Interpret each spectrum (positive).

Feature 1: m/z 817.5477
strong (>30%): 219.1736 [C15H23O+] 564.3435 [C33H46N3O5+] 688.3962 [C40H54N3O7+ (loss of C8H19N)] 782.5116 [C48H68N3O6+ (loss of H2O + NH3)] 817.5488 [precursor]
medium (5-30%): 217.1579 [C15H21O+] 260.1652 [C16H22NO2+] 346.1761 [C18H24N3O4+] 632.3317 [C36H46N3O7+ (loss of C12H27N)] 744.4584 [C44H62N3O7+ (loss of C4H11N)]
weak (<5%): 163.1112 179.1066 508.2811 576.2706 726.4501 800.5198
Interpretation: Ion C48H73N4O7+, likely [M+NH4]+ of C48H69N3O7; structure open. Confidence 0.74. RT 5.3 min.
Chance of each structure for C48H69N3O7 [M+NH4]+: CC(C)(C)c1cc(Cn2c(=O)n(Cc3cc(C(C)(C)C)c(O)c(C(C)(C)C)c3)c(=O)n(C(O)c3cc(C(C)(C)C)c(O)c(C(C)(C)C)c3)c2=O)cc(C(C)(C)C)c1O (in silico): 0.12 | CC(C)(C)c1cc(Cn2c(=O)n(Cc3cc(C(C)(C)C)c(O)c(C(C)(C)C)c3)c(=O)n(Cc3cc(C(C)(C)C)c(O)c(C(C)(C)CO)c3)c2=O)cc(C(C)(C)C)c1O (in silico): 0.04 | other: 0.84

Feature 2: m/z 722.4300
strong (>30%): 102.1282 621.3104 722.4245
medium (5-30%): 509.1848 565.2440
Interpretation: Small ions: 102.1282 C6H16N+. Formula candidates: C35H64NO14+, score 0.09. RT 4.8 min.

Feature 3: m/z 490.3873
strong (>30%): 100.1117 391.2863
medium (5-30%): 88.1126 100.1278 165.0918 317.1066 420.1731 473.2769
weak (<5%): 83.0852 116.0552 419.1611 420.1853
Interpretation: Small ions: 100.1117 C6H14N+, 88.1126 C5H14N+. Formula candidates: C30H52NO4+, score 0.15. RT 5.1 min.

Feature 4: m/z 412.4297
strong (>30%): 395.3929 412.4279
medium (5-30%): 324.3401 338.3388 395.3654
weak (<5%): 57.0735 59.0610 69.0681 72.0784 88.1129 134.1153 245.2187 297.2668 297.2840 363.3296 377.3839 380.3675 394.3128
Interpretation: Small ions: 88.1129 C5H14N+, 59.0610 C2H7N2+. RT 5.1 min.

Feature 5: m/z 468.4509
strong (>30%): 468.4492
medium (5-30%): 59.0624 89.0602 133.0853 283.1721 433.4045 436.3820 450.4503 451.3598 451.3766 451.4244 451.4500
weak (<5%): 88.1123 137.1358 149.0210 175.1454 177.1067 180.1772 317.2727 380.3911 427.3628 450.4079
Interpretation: Neutral losses: NH3 to 451.4244. Small ions: 89.0602 C4H9O2+, 88.1123 C5H14N+. Commonly read as 89.0602 (polyethylene glycol unit), though other structures fit. RT 5.3 min.

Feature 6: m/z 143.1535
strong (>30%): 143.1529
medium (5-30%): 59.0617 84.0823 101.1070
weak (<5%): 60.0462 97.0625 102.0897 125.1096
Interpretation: Neutral losses: C3H6 to 101.1070. Small ions: 101.1070 C5H13N2+. RT 5.2 min.

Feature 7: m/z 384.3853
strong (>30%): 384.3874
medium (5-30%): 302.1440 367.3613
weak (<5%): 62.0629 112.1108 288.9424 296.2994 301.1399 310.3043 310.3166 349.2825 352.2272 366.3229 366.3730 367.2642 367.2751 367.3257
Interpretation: Neutral losses: H2O to 366.3730. Small ions: 112.1108 C7H14N+. RT 5.2 min.

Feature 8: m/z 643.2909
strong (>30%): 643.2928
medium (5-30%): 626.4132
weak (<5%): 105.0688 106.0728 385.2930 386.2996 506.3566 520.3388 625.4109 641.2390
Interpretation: The ion is C33H50NaO7P2+. Another ion of the same compound would help confirm this. RT 5.0 min.

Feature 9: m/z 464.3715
strong (>30%): 464.3728 [precursor]
medium (5-30%): 74.0969 419.3151 [C26H43O4+ (loss of C2H7N)]
weak (<5%): 59.0610 71.0886 85.1004 [C6H13+] 127.1438 149.0224 [C8H5O3+] 165.0414 [C8H7NO3+•] 207.0324 275.1534 281.0521 292.3000 293.1688 326.9771 405.2866 417.3242 423.3215 423.3740 429.1023 429.3625 447.0882 447.3744 447.4032
Interpretation: Tentative composition C28H50NO4+. This scan alone may not settle the call. Confidence 0.72. RT 4.9 min.

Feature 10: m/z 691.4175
strong (>30%): 301.1399 [C16H22NaO4+] 413.2639 [C24H38NaO4+] 691.4178 [precursor]
medium (5-30%): 184.0721 [C9H12O4+•]
weak (<5%): 576.5078
Interpretation: Tentative composition C40H60NaO8+. Confidence 0.68. RT 4.9 min.

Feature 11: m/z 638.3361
strong (>30%): 621.3073 [C33H51O7P2+ (loss of NH3)]
medium (5-30%): 509.1837 [C25H35O7P2+ (loss of C8H19N)] 565.2455 [C29H43O7P2+ (loss of C4H11N)] 638.3350 [precursor]
weak (<5%): 335.1761 453.1217 535.2343
Interpretation: Tentative composition C33H54NO7P2+. Confidence 0.59. RT 4.9 min.
Chance of each structure for C33H50O7P2 [M+NH4]+: CC(C)(C)c1ccc(OP2OCC3(CO2)COP(=O)(Oc2ccc(C(C)(C)C)cc2C(C)(C)C)OC3)c(C(C)(C)C)c1: 0.39 | other: 0.61

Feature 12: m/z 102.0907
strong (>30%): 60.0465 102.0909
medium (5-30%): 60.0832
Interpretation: Tentative composition C5H12NO+. RT 5.2 min.

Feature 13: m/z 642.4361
strong (>30%): 625.4086 [C38H57O7+ (loss of NH3)] 642.4349 [precursor]
medium (5-30%): 105.0696 [C8H9+] 385.2930 [C22H41O5+] 505.3512 [C30H49O6+ (loss of C8H11NO)]
weak (<5%): 519.3291
Interpretation: Tentative composition C38H60NO7+. Confidence 0.51. RT 5.0 min.
Chance of each structure for C38H56O7 [M+NH4]+: CCCCCCCCCCCCCCCC(=O)OCC(O)C1OC(c2ccc(C)cc2)OC2COC(c3ccc(C)cc3)OC21 (in silico): 0.10 | other: 0.90

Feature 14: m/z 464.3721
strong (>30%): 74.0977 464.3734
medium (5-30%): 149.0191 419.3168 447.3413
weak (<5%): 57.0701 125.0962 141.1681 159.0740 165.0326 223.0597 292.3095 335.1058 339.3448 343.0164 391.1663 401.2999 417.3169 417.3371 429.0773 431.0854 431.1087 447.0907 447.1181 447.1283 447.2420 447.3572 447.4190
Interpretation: Tentative composition C28H50NO4+. This scan alone may not settle the call. RT 5.3 min.

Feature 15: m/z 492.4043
strong (>30%): 102.1269 492.4050 [precursor]
medium (5-30%): 391.2817 [C24H39O4+ (loss of C6H15N)]
weak (<5%): 74.0994 101.1064 149.0232 [C8H5O3+] 336.2205 475.2883 475.4176
Interpretation: Tentative composition C30H54NO4+. Confidence 0.81. RT 4.9 min.

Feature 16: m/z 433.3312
strong (>30%): 149.0235 [C8H5O3+] 433.3302 [precursor]
medium (5-30%): 57.0706 [C4H9+] 71.0871 85.1014 [C6H13+] 119.0835 127.1466 141.1623 275.1678 289.1741 345.3008 [C20H41O4+ (loss of C7H4)] 416.3802
weak (<5%): 99.1137 99.1217 108.0904 167.0322 266.2628 282.1386 289.2006 293.1759 307.1853 344.2954 416.1862 416.2046 416.2395 416.3547
Interpretation: Ion C27H45O4+, likely [M+H]+ of C27H44O4; structure open. Likely class: Benzene and substituted derivatives. This scan alone may not settle the call. Confidence 0.92. RT 5.2 min.
Chance of each structure for C27H44O4 [M+H]+: 2-O-decyl 1-O-nonyl benzene-1,2-dicarboxylate, CCCCCCCCCCOC(=O)c1ccccc1C(=O)OCCCCCCCCC: 0.13 | other: 0.87

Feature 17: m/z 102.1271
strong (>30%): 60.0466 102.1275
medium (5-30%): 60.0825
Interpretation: Tentative composition C6H16N+. RT 4.9 min.

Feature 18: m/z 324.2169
strong (>30%): 149.0225 [C8H5O3+ (loss of C10H25NO)] 205.0859 279.1573 [C16H23O4+ (loss of C2H7N)] 324.2169 [precursor]
weak (<5%): 86.0966 121.0339 149.0435 279.0798 282.1464 289.2531
Interpretation: Tentative composition C18H30NO4+. This spectrum alone may not be enough to confirm it. Confidence 0.81. RT 5.2 min.
Chance of each structure for C18H26O4 [M+NH4]+: Dipentyl phthalate, CCCCCOC(=O)c1ccccc1C(=O)OCCCCC: 0.28 | other: 0.72

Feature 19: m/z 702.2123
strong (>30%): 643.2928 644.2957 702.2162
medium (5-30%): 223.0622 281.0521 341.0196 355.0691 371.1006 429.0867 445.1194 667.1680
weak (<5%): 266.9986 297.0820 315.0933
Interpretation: Likely siloxane background ion. Confidence 0.95. RT 4.8 min.

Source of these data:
Organism: Mus musculus
This injection: strain: C57BL/6; time: 24 weeks of age; material: sciatic nerve; treatment: high-fat diet plus streptozotocin, diet reversed to control
Data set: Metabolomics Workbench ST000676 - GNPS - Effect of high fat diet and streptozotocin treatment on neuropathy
